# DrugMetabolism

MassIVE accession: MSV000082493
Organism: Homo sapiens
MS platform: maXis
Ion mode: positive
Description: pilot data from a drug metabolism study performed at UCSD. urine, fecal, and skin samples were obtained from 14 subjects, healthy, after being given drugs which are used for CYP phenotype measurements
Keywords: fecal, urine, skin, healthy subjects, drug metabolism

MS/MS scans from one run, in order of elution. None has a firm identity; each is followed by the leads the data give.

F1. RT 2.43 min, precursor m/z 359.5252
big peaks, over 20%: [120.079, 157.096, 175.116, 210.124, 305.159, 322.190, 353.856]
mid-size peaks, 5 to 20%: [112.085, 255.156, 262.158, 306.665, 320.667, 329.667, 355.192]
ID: Formula: undetermined. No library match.

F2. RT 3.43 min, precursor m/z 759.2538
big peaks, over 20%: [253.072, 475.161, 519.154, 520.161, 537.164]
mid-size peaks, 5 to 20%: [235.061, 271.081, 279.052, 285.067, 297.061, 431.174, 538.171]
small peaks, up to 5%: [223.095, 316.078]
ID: Ranked ion formulas (unconfirmed): C30H47O22+, score 0.17. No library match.

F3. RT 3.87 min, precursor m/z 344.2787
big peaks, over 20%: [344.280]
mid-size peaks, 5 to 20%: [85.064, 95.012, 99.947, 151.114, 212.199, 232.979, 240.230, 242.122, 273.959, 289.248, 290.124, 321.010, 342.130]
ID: Best ion formula, uncertain: C19H38NO4+. This scan alone may not settle the call.

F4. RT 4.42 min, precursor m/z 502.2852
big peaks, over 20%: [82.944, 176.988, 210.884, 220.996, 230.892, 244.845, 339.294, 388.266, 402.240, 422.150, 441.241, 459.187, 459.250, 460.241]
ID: Composition C23H46NNaO7P+; not identified further. This scan alone may not settle the call.

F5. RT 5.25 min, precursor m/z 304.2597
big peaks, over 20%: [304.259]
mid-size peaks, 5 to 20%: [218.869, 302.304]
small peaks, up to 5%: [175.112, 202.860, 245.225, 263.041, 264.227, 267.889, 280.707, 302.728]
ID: Composition C18H35NNaO+; not identified further. Another ion of the same compound would help confirm this.

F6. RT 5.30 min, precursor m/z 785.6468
big peaks, over 20%: [184.072 [C5H15NO4P+]]
mid-size peaks, 5 to 20%: [185.074, 785.656 [precursor]]
ID: Probably SM 40:2;O2, C45H89N2O6P, as [M+H]+. This scan alone may not settle the call.

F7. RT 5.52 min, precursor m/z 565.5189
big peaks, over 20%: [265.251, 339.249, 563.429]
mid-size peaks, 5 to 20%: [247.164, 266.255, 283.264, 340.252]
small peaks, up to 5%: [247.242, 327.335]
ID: Best ion formula, uncertain: C36H69O4+.

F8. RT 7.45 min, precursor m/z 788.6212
big peaks, over 20%: [184.073]
mid-size peaks, 5 to 20%: [124.083, 124.999 [C2H6O4P+], 125.054, 158.963, 185.075, 226.931, 281.900, 378.911, 515.903, 786.600, 788.628]
small peaks, up to 5%: [184.019, 678.028]
ID: C44H87NO8P+; most likely C44H86NO8P as [M+H]+. No structure assigned.

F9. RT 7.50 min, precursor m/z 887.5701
big peaks, over 20%: [283.018 [C8H12O9P+], 627.536 [C41H71O4+], 628.536]
mid-size peaks, 5 to 20%: [90.976, 97.102 [C7H13+], 110.105, 180.174, 226.954, 267.269 [C18H35O+], 342.317, 542.897, 614.960, 663.796, 885.553]
ID: Tentatively the lipid PI 38:4 (C47H83O13P, [M+H]+). Another ion of the same compound would help confirm this.
